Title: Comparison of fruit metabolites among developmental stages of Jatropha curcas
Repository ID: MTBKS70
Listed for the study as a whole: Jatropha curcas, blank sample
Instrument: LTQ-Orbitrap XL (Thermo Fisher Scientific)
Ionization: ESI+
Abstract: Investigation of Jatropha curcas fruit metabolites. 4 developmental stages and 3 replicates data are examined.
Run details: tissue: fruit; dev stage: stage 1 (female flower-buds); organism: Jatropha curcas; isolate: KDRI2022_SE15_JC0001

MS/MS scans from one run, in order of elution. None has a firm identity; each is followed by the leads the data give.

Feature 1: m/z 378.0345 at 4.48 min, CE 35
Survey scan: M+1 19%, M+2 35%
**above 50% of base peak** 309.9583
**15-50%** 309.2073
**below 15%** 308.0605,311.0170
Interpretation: Reads as inorganic or metal-containing ion. Confidence 0.80.

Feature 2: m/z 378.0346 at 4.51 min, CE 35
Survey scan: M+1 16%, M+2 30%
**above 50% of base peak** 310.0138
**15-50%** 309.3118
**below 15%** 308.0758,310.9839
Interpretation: Reads as inorganic or metal-containing ion. This scan alone may not settle the call. Confidence 0.78.

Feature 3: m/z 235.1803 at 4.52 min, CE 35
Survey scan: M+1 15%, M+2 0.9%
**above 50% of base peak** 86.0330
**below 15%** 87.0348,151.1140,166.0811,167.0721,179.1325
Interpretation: Ion formula probably C14H23N2O+. Some main peaks are unassigned, so the spectrum may be mixed.

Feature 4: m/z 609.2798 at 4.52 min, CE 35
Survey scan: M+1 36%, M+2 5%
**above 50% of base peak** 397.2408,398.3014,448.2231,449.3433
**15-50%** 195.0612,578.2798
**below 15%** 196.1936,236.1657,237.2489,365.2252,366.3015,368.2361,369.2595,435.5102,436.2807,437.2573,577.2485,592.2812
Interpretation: Ion formula probably C33H41N2O9+. This scan alone may not settle the call.

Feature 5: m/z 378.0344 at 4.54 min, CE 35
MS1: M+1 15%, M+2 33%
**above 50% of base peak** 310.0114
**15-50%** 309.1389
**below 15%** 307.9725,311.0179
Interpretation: Reads as inorganic or metal-containing ion. This scan alone may not settle the call. Confidence 0.78.

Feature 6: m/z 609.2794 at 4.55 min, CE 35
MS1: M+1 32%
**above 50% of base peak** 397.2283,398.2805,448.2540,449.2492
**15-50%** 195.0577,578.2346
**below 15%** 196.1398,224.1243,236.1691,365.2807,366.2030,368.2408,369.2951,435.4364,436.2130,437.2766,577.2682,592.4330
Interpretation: Ion formula probably C33H41N2O9+. This scan alone may not settle the call.

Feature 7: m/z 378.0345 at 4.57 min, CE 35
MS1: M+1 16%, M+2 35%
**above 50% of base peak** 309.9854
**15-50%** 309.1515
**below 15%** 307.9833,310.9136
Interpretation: Reads as inorganic or metal-containing ion. This scan alone may not settle the call. Confidence 0.78.

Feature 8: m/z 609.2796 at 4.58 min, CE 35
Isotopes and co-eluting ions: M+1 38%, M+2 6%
**above 50% of base peak** 397.2114 [C23H29N2O4+],398.2906,448.1976 [C23H30NO8+],449.2346 [C28H33O5+]
**15-50%** 195.1100,578.2643
**below 15%** 196.0725,236.1834 [C11H26NO4+],237.1967 [C14H25N2O+],365.2524,366.2712,368.2336,369.1594 [C24H21N2O2+],435.7208,436.4631,437.3367,577.2974,592.2462
Interpretation: Ion formula probably C33H41N2O9+. Confidence 0.52.

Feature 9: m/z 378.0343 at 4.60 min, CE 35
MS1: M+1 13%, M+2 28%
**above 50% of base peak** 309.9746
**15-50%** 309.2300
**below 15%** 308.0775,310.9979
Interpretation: Reads as inorganic or metal-containing ion. This scan alone may not settle the call. Confidence 0.78.

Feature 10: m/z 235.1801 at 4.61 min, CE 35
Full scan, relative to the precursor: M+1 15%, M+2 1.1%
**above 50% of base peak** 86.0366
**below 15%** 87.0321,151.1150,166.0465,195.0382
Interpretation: Ion formula probably C14H23N2O+. Some main peaks are unassigned, so the spectrum may be mixed.

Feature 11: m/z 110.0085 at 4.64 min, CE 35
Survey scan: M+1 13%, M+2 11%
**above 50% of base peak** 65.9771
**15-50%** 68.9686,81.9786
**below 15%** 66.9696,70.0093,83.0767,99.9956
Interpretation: Reads as inorganic or metal-containing ion. This scan alone may not settle the call. Confidence 0.78.

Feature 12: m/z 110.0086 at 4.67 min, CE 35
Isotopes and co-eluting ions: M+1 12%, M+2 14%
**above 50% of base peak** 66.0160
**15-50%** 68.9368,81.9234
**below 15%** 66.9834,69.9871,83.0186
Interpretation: Reads as inorganic or metal-containing ion. This scan alone may not settle the call. Confidence 0.78.

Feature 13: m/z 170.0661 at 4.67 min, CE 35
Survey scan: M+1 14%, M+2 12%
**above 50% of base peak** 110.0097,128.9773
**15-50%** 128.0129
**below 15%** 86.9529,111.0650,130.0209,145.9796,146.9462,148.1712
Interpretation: Reads as magnesium adduct ion (MgC7H11N2Na+). This scan alone may not settle the call. Confidence 0.72.

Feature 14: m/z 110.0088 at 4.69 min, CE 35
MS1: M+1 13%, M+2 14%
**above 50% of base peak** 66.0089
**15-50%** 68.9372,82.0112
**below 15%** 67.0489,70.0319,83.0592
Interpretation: Reads as inorganic or metal-containing ion. This scan alone may not settle the call. Confidence 0.78.

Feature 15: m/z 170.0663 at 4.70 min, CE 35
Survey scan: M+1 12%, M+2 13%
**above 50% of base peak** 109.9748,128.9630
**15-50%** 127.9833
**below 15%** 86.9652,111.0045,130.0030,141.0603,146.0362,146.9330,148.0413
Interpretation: Reads as magnesium adduct ion (MgC7H11N2Na+). This scan alone may not settle the call. Confidence 0.72.

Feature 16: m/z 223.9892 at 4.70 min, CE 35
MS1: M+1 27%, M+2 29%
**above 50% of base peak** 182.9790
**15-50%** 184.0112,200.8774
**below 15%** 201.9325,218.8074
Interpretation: Reads as inorganic or metal-containing ion. Confidence 0.80.

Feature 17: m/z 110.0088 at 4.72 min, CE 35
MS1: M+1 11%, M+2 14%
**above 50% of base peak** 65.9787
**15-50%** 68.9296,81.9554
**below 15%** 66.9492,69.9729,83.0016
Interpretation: Reads as inorganic or metal-containing ion. Confidence 0.65.

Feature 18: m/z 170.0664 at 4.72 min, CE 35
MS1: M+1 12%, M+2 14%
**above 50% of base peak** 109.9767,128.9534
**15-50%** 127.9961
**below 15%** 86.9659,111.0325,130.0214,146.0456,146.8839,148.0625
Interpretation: Reads as magnesium adduct ion (MgC7H11N2Na+). This scan alone may not settle the call. Confidence 0.72.

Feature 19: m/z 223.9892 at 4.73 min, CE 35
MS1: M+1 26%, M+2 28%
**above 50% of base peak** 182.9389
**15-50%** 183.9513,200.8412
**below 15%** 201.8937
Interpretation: Reads as inorganic or metal-containing ion. Confidence 0.65.

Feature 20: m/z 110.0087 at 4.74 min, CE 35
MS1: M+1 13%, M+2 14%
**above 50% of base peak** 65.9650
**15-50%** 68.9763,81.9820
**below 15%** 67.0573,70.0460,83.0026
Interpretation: Reads as inorganic or metal-containing ion. Confidence 0.65.

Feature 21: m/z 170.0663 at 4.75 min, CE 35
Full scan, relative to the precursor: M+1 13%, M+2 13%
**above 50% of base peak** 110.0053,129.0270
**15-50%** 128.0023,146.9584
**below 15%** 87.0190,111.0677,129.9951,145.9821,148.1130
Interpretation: Reads as magnesium adduct ion (MgC7H11N2Na+). This scan alone may not settle the call. Confidence 0.72.

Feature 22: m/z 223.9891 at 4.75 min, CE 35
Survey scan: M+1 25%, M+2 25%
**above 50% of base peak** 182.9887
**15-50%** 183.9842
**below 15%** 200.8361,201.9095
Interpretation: Reads as inorganic or metal-containing ion. This scan alone may not settle the call. Confidence 0.78.

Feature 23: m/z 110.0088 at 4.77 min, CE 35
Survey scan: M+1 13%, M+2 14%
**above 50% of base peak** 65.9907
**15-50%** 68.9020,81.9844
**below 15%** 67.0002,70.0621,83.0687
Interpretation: Reads as inorganic or metal-containing ion. This scan alone may not settle the call. Confidence 0.78.

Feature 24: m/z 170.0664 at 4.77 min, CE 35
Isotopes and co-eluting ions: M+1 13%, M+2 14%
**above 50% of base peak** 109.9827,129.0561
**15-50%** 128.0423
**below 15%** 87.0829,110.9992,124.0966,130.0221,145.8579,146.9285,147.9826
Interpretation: Reads as magnesium adduct ion (MgC7H11N2Na+). This scan alone may not settle the call. Confidence 0.72.

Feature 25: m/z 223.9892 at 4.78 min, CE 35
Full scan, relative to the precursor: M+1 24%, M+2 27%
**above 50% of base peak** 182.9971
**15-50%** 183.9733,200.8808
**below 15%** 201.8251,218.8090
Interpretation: Reads as inorganic or metal-containing ion. This scan alone may not settle the call. Confidence 0.78.
